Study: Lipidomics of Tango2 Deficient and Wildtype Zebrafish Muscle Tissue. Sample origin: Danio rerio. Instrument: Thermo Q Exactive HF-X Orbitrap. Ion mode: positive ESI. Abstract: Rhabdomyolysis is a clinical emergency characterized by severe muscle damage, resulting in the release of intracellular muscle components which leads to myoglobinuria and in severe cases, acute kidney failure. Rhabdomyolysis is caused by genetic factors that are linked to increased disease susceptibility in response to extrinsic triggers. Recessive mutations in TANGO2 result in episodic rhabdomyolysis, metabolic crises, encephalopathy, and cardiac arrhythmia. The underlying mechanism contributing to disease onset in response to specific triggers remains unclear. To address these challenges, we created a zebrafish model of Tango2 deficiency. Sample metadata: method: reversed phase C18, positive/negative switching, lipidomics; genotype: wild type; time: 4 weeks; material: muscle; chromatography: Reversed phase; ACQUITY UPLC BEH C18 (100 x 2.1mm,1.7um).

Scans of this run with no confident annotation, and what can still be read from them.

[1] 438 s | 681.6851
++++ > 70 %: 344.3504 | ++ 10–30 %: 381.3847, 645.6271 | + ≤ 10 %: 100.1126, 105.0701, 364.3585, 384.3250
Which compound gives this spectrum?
Small ions: 105.0701 C8H9+, 100.1126 C6H14N+.

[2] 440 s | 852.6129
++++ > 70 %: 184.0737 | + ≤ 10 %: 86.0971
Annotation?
Probably PC 40:5;O, C48H86NO9P, as [M+H]+. Confidence 0.74.
Peaks: 86.0971 = C5H12N+; 184.0737 = C5H15NO4P+

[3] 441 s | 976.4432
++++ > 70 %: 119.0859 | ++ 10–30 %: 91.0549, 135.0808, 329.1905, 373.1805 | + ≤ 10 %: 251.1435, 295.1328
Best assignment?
Small ions: 135.0808 C9H11O+, 119.0859 C9H11+, 91.0549 C7H7+. Often a marker: 91.0549 (benzyl or tropylium); isomers are possible.

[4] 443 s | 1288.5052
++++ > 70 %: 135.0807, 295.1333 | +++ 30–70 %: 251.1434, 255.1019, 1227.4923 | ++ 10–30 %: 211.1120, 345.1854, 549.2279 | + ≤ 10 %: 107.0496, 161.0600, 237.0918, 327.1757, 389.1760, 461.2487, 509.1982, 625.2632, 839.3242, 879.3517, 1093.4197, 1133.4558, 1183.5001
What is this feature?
Small ions: 135.0807 C9H11O+, 107.0496 C7H7O+.

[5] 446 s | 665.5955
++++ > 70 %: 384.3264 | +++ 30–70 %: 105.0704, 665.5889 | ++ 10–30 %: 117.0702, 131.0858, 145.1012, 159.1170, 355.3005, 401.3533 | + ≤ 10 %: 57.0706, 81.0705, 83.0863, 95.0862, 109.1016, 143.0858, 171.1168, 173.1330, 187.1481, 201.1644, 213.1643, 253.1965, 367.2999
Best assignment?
Ion formula probably C44H77N2O2+. Confidence 0.53.
Peaks: 57.0706 = C4H9+; 81.0705 = C6H9+; 83.0863 = C6H11+; 95.0862 = C7H11+; 105.0704 = C8H9+; 109.1016 = C8H13+; 117.0702 = C9H9+; 131.0858 = C10H11+; 143.0858 = C11H11+; 145.1012 = C11H13+; 159.1170 = C12H15+; 171.1168 = C13H15+; 173.1330 = C13H17+; 187.1481 = C14H19+; 201.1644 = C15H21+; 213.1643 = C16H21+; 253.1965 = C19H25+; 355.3005 = C25H39O+; 367.2999 = C26H39O+; 401.3533 = C26H45N2O+
Ranked candidates for C44H76N2O2 [M+H]+: CCCCCCCCC=CCCCCCCCC(=O)NCc1cccc(CNC(=O)CCCCCCCC=CCCCCCCCC)c1 0.10; CCCCCCCCC=CCCCCCCCC(=O)NCc1ccc(CNC(=O)CCCCCCCC=CCCCCCCCC)cc1 0.05; not listed 0.85

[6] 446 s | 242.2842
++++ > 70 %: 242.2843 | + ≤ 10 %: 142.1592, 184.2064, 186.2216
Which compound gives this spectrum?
Tentatively Tetrabutylammonium, CCCC[N+](CCCC)(CCCC)CCCC (C16H36N, [M]+). Likely class: Organonitrogen compounds. Confidence 0.54.
Peaks: 142.1592 = C9H20N+; 184.2064 = C12H26N+ (C4H10 lost); 186.2216 = C12H28N+ (C4H8 lost); 242.2843 = C16H36N+ (precursor)
Ranked candidates for C16H36N [M]+: Tetrabutylammonium, CCCC[N+](CCCC)(CCCC)CCCC 0.54; not listed 0.46

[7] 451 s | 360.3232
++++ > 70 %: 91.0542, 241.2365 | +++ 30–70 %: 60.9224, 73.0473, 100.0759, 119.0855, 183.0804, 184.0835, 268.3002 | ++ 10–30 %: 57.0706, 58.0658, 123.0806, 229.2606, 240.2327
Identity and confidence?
Ion formula C22H43NNaO+; adduct and structure open. Likely class: Fatty Acyls. This ion alone may not settle the call. Confidence 0.96.
Peaks: 57.0706 = C4H9+; 58.0658 = C3H8N+; 91.0542 = C7H7+; 100.0759 = C5H10NO+; 119.0855 = C9H11+; 123.0806 = C8H11O+; 240.2327 = C15H30NO+; 268.3002 = C18H38N+ (C4H5NaO lost)

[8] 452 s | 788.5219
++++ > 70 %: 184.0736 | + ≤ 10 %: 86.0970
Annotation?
Ion formula probably C45H75NO8P+. Likely class: Glycerophospholipids. A better scan would help confirm this. Confidence 0.81.
Peaks: 86.0970 = C5H12N+; 184.0736 = C5H15NO4P+

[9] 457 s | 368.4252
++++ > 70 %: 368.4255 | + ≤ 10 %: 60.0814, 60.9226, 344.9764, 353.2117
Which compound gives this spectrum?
Ion formula probably C25H54N+. A better scan would help confirm this.

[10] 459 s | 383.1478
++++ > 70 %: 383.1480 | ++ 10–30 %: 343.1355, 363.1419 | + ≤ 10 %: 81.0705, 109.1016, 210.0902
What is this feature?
Losses from the precursor: HF to 363.1419. Small ions: 81.0705 C6H9+.

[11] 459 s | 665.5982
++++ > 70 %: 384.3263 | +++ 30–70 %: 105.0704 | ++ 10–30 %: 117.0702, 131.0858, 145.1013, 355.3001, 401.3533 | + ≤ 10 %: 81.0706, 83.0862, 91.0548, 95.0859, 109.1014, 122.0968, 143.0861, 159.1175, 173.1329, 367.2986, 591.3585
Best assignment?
Ion formula probably C44H77N2O2+. Confidence 0.53.
Peaks: 95.0859 = C7H11+; 105.0704 = C8H9+; 109.1014 = C8H13+; 117.0702 = C9H9+; 131.0858 = C10H11+; 145.1013 = C11H13+; 159.1175 = C12H15+; 173.1329 = C13H17+; 355.3001 = C25H39O+; 401.3533 = C26H45N2O+
Ranked candidates for C44H76N2O2 [M+H]+: CCCCCCCCC=CCCCCCCCC(=O)NCc1cccc(CNC(=O)CCCCCCCC=CCCCCCCCC)c1 0.10; CCCCCCCCC=CCCCCCCCC(=O)NCc1ccc(CNC(=O)CCCCCCCC=CCCCCCCCC)cc1 0.05; not listed 0.85

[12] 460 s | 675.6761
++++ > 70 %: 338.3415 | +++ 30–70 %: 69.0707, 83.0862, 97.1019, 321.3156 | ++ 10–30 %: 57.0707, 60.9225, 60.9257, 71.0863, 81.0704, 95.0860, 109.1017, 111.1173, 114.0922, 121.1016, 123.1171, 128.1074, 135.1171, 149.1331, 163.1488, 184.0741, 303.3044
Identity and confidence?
Ion formula C44H87N2O2+; adduct and structure open. Confidence 0.99.
Peaks: 57.0707 = C4H9+; 69.0707 = C5H9+; 71.0863 = C5H11+; 81.0704 = C6H9+; 83.0862 = C6H11+; 95.0860 = C7H11+; 97.1019 = C7H13+; 109.1017 = C8H13+; 111.1173 = C8H15+; 114.0922 = C6H12NO+; 121.1016 = C9H13+; 123.1171 = C9H15+; 128.1074 = C7H14NO+; 135.1171 = C10H15+; 149.1331 = C11H17+; 163.1488 = C12H19+; 321.3156 = C22H41O+

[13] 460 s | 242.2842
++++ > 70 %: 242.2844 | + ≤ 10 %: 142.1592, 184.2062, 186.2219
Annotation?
Tentatively Tetrabutylammonium, CCCC[N+](CCCC)(CCCC)CCCC (C16H36N, [M]+). Confidence 0.54.
Peaks: 142.1592 = C9H20N+; 184.2062 = C12H26N+ (C4H10 lost); 186.2219 = C12H28N+ (C4H8 lost); 242.2844 = C16H36N+ (precursor)
Ranked candidates for C16H36N [M]+: Tetrabutylammonium, CCCC[N+](CCCC)(CCCC)CCCC 0.54; not listed 0.46

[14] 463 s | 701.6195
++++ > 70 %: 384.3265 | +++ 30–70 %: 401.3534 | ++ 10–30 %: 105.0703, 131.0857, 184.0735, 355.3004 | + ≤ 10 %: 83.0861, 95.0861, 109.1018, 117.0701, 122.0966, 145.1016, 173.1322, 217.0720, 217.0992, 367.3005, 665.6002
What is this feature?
Ion formula probably C44H81N2O4+. Confidence 0.57.
Peaks: 95.0861 = C7H11+; 105.0703 = C8H9+; 109.1018 = C8H13+; 117.0701 = C9H9+; 131.0857 = C10H11+; 145.1016 = C11H13+; 184.0735 = C9H12O4+•; 355.3004 = C25H39O+; 367.3005 = C26H39O+; 384.3265 = C26H42NO+; 401.3534 = C26H45N2O+; 665.6002 = C44H77N2O2+ (2 H2O lost)
Ranked candidates for C44H80N2O4 [M+H]+: CCCCCCC(O)CCCCCCCCCCC(=O)NCc1cccc(CNC(=O)CCCCCCCCCCC(O)CCCCCC)c1 0.28; not listed 0.72

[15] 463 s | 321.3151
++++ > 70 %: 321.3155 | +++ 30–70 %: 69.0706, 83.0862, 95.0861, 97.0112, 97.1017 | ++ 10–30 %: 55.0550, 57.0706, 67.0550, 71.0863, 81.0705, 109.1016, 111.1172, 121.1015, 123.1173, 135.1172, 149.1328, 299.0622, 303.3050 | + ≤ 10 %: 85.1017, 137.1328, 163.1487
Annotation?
Ion formula C22H41O+; adduct and structure open. Likely class: Fatty Acyls. Possibly formed in the source. Confidence 1.00.
Peaks: 55.0550 = C4H7+; 57.0706 = C4H9+; 67.0550 = C5H7+; 69.0706 = C5H9+; 71.0863 = C5H11+; 81.0705 = C6H9+; 83.0862 = C6H11+; 85.1017 = C6H13+; 95.0861 = C7H11+; 97.1017 = C7H13+; 109.1016 = C8H13+; 111.1172 = C8H15+; 121.1015 = C9H13+; 123.1173 = C9H15+; 135.1172 = C10H15+; 137.1328 = C10H17+; 149.1328 = C11H17+; 163.1487 = C12H19+; 303.3050 = C22H39+ (H2O lost); 321.3155 = C22H41O+ (precursor)
